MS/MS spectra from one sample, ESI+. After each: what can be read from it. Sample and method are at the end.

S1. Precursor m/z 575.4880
Small peaks, <10%	292.1992
Mid-size peaks, 10-40%	575.4899 [C34H63N4O3+ precursor]
Big peaks, >40%	558.4636 [C34H60N3O3+]
Best ion formula, uncertain: C34H63N4O3+. RT = 4.9 min

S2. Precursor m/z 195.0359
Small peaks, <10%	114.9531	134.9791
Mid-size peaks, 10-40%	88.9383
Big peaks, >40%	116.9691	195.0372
Likely inorganic or metal-containing ion. RT = 5.0 min

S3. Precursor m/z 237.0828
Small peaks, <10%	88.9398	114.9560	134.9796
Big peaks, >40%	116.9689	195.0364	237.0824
Reads as calcium adduct ion (CaC8H21O3S+). RT = 5.0 min

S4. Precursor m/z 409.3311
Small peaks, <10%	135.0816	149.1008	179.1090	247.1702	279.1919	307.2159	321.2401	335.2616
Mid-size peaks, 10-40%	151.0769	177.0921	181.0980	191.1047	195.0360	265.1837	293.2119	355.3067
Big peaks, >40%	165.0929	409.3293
Best ion formula, uncertain: C25H45O4+. A better scan would help confirm this. RT = 5.0 min

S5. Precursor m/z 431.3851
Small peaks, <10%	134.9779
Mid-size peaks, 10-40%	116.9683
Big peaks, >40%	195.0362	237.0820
Best ion formula, uncertain: C29H51O2+. A better scan would help confirm this. Much of the strong signal is not assigned to this ion. RT = 5.0 min

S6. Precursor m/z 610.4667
Small peaks, <10%	149.1017	267.0021
Mid-size peaks, 10-40%	165.0923
Big peaks, >40%	431.3867 [C29H51O2+]
Tentatively Cc1c(C)c2c(c(C)c1OC1OC(CO)C(O)C(O)C1O)CCC(C)(CCCC(C)CCCC(C)CCCC(C)C)O2 or a related isomer (C35H60O7, [M+NH4]+). Class: Prenol lipids. A better scan would help confirm this. RT = 5.0 min.
Ranked candidates for C35H60O7 [M+NH4]+: Cc1c(C)c2c(c(C)c1OC1OC(CO)C(O)C(O)C1O)CCC(C)(CCCC(C)CCCC(C)CCCC(C)C)O2 0.62; Cc1c(C)c2c(c(C)c1OC1OC(C(O)CO)C(O)C1O)CCC(C)(CCCC(C)CCCC(C)CCCC(C)C)O2 0.05; something else 0.33

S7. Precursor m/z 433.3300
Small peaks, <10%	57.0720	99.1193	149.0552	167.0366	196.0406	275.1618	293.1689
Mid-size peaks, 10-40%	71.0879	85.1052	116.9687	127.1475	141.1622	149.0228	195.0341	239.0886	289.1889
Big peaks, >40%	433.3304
Ion formula C27H45O4+; adduct and structure open. A better scan would help confirm this. RT = 5.0 min

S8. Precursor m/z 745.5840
Small peaks, <10%	429.3703 [C24H49N2O4+]	463.3336	470.2224	638.4740	686.4570	686.4716	689.3722	689.4057	715.4832	715.5096	727.5550	727.5670	730.4915
Mid-size peaks, 10-40%	514.4630	638.4567
Big peaks, >40%	184.0732 [C5H15NO4P+]	745.5847 [C41H82N2O7P+ precursor]
Tentatively the lipid SM 36:2;O3 (C41H81N2O7P, [M+H]+). A better scan would help confirm this. RT = 5.1 min

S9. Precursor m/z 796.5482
Small peaks, <10%	515.4581 [C31H64O3P+]	525.2708	613.4682	693.4169	713.4961	714.5014	737.4391	744.4966 [C43H71NO7P+]
Mid-size peaks, 10-40%	184.0734 [C5H15NO4P+]	698.5364
Big peaks, >40%	796.5483 [C44H79NO9P+ precursor]
C44H79NO9P+; most likely C44H78NO9P as [M+H]+. No structure assigned. RT = 5.1 min

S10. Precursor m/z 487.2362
Small peaks, <10%	165.0303	229.0031 [C5H11O6P2+]	232.9842	305.0370	361.0985 [C15H23O6P2+]
Mid-size peaks, 10-40%	147.0205 [C5H8O3P+]	324.9055	427.0168	487.2380 [C24H41O6P2+ precursor]
Big peaks, >40%	417.1596 [C19H31O6P2+]
C24H41O6P2+; most likely C24H40O6P2 as [M+H]+. No structure assigned. A better scan would help confirm this. RT = 5.1 min.
Ranked candidates for C24H40O6P2 [M+H]+: CC(C)(C)COP1OCC2(CO1)COP(Oc1ccc(C(C)(C)C)cc1C(C)(C)C)OC2 (in silico) 0.15; something else 0.85

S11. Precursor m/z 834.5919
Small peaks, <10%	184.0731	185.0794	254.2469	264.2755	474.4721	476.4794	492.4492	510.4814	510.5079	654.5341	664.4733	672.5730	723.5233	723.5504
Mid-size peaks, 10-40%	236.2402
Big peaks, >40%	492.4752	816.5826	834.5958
Tentatively the lipid Hex2Cer 32:1;O2 (C44H83NO13, [M+H]+). RT = 5.2 min

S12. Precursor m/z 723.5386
Small peaks, <10%	721.2457
Mid-size peaks, 10-40%	540.4760	664.4677 [C36H68NNaO6P+]
Big peaks, >40%	723.5419 [C39H77N2NaO6P+ precursor]
Tentatively the lipid SM 34:2;O2 (C39H77N2O6P, [M+Na]+). RT = 5.3 min

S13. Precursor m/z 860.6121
Small peaks, <10%	184.0743	264.2694 [C18H34N+]	488.4859 [C33H62NO+]	516.8558	617.4279	680.5571	775.4763	800.5123	800.5449	801.4470	802.5128	802.5432 [C43H78O13+•]
Mid-size peaks, 10-40%	262.2539 [C18H32N+]	500.4833 [C34H62NO+]	536.5037 [C34H66NO3+]
Big peaks, >40%	518.4945 [C34H64NO2+]	842.5971 [C46H84NO12+]	860.6101 [C46H86NO13+ precursor]
Tentatively the lipid Hex2Cer 34:2;O2 (C46H85NO13, [M+H]+). RT = 5.4 min

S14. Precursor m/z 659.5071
Small peaks, <10%	498.9299
Mid-size peaks, 10-40%	262.2546 [C18H32N+]	598.4567	641.4988
Big peaks, >40%	500.4840 [C34H62NO+]	518.4956 [C34H64NO2+]	659.5161 [C36H72N2O6P+ precursor]
Tentatively the lipid PE-Cer 34:2;O2 (C36H71N2O6P, [M+H]+). RT = 5.4 min

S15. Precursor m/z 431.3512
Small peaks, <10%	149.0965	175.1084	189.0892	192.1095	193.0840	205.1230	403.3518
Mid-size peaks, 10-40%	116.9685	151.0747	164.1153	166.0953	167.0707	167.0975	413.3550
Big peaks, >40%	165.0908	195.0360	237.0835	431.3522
Ion formula C28H47O3+; adduct and structure open. A better scan would help confirm this. RT = 5.4 min

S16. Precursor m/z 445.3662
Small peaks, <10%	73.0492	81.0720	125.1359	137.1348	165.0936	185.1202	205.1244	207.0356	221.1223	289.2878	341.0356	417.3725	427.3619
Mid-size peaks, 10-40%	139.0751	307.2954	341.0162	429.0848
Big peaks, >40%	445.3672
Likely siloxane background ion. RT = 5.5 min

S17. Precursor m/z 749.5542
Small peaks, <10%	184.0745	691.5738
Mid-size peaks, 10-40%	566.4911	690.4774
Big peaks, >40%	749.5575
Ion formula C41H79N2NaO6P+; adduct and structure open. This ion alone may not settle the call. RT = 5.5 min

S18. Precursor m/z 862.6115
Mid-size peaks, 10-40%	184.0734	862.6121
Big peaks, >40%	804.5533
Best ion formula, uncertain: C46H86NO13+. The selected precursor is its M+2 isotope peak. RT = 5.6 min

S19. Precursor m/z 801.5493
Small peaks, <10%	203.1435 [C14H19O+]	219.8034	728.4631 [C44H62N3O6+]	799.0100
Mid-size peaks, 10-40%	784.5261 [C48H70N3O6+]
Big peaks, >40%	219.1754 [C15H23O+]	801.5526 [C48H73N4O6+ precursor]
Tentatively Irganox 3114, CC(C)(C)c1cc(Cn2c(=O)n(Cc3cc(C(C)(C)C)c(O)c(C(C)(C)C)c3)c(=O)n(Cc3cc(C(C)(C)C)c(O)c(C(C)(C)C)c3)c2=O)cc(C(C)(C)C)c1O (C48H69N3O6, [M+NH4]+). Class: Benzene and substituted derivatives. RT = 5.6 min.
Ranked candidates for C48H69N3O6 [M+NH4]+: Irganox 3114, CC(C)(C)c1cc(Cn2c(=O)n(Cc3cc(C(C)(C)C)c(O)c(C(C)(C)C)c3)c(=O)n(Cc3cc(C(C)(C)C)c(O)c(C(C)(C)C)c3)c2=O)cc(C(C)(C)C)c1O 0.66; something else 0.34

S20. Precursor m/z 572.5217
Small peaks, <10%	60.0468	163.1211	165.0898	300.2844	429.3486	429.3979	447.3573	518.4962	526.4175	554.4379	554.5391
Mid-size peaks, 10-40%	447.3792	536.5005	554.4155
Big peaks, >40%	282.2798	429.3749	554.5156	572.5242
Neutral losses: H2O to 554.5156, 2 H2O to 536.5005. No formula scored well. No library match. RT = 5.7 min

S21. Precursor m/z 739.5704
Small peaks, <10%	146.9809	184.0721	554.5257 [C36H69NNaO+]	555.4937	598.5082	737.2419
Mid-size peaks, 10-40%	556.5083	680.4998 [C37H72NNaO6P+]
Big peaks, >40%	739.5718 [C40H81N2NaO6P+ precursor]
Probably SM 35:1;O2, C40H81N2O6P, as [M+Na]+. RT = 5.7 min

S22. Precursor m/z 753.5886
Small peaks, <10%	548.4798 [C31H67NO4P+]	570.4639	694.4491	735.5856	751.1712
Mid-size peaks, 10-40%	184.0736 [C5H15NO4P+]
Big peaks, >40%	753.5898 [C43H82N2O6P+ precursor]
C43H82N2O6P+; most likely C43H81N2O6P as [M+H]+. No structure assigned. RT = 5.7 min

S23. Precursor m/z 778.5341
Small peaks, <10%	146.9821 [C2H5NaO4P+]	184.0745	573.4850 [C35H66NaO4+]	776.0761
Mid-size peaks, 10-40%	595.4694	719.4619 [C39H69NaO8P+]
Big peaks, >40%	778.5350 [C42H78NNaO8P+ precursor]
Best ion formula, uncertain: C42H78NNaO8P+. RT = 5.7 min

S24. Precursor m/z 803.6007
Small peaks, <10%	184.0737 [C5H15NO4P+]	619.4675	730.4641	801.0068
Mid-size peaks, 10-40%	221.1815	620.4747	744.4677	786.5283
Big peaks, >40%	219.1753 [C15H23O+]	220.1778
Best ion formula, uncertain: C47H84N2O6P+. This ion alone may not settle the call. RT = 5.7 min

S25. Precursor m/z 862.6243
Small peaks, <10%	282.2798 [C18H36NO+]	682.5636 [C40H76NO7+]
Mid-size peaks, 10-40%	264.2696 [C18H34N+]	502.4996 [C34H64NO+]	538.5211 [C34H68NO3+]
Big peaks, >40%	520.5095 [C34H66NO2+]	844.6160 [C46H86NO12+]	862.6270 [C46H88NO13+ precursor]
Tentatively the lipid Hex2Cer 34:1;O2 (C46H87NO13, [M+H]+). RT = 5.9 min

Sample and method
Organism or sample type: Homo sapiens
Material: plasma
Method: QTOF positive mode
Dataset: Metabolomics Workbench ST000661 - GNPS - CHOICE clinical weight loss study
